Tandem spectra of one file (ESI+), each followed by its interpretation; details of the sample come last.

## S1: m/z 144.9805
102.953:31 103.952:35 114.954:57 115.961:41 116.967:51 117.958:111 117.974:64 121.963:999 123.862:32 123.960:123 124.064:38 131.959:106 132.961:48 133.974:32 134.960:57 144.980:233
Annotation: Reads as inorganic or metal-containing ion. Retention time: 7.5 min.

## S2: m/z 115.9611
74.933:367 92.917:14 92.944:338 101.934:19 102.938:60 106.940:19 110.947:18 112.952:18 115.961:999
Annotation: Reads as inorganic or metal-containing ion. Retention time: 7.5 min.

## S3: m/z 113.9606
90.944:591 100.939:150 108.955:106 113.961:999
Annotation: Reads as inorganic or metal-containing ion. Retention time: 7.6 min.

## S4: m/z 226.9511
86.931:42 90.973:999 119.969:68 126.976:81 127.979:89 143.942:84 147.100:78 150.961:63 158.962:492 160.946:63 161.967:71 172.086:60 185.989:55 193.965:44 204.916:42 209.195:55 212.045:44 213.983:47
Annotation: Likely salt cluster ion: C3H3O6Na4+. A better scan would help confirm this. Retention time: 7.5 min.

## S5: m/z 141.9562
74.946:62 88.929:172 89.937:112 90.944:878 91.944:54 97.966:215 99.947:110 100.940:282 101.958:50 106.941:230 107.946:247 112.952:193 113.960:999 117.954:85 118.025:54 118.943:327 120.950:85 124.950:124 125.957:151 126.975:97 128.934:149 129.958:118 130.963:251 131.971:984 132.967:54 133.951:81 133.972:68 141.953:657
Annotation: Reads as inorganic or metal-containing ion. Retention time: 7.6 min.

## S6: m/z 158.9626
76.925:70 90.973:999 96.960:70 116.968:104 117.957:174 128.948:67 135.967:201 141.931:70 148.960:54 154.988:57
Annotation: Reads as inorganic or metal-containing ion. Retention time: 7.5 min.

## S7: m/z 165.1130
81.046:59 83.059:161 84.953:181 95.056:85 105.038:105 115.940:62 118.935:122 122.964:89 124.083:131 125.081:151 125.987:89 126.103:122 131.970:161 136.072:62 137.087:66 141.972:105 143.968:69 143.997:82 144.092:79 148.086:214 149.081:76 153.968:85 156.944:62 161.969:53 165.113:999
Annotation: The ion is C8H13N4+. A better scan would help confirm this. Retention time: 7.5 min.

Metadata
Species: Homo sapiens
Acquired on: maXis
Study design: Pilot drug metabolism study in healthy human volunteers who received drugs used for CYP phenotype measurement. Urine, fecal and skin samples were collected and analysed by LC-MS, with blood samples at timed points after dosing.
Sample: material: skin; clinical group: healthy
Dataset: DrugMetabolism
Tags: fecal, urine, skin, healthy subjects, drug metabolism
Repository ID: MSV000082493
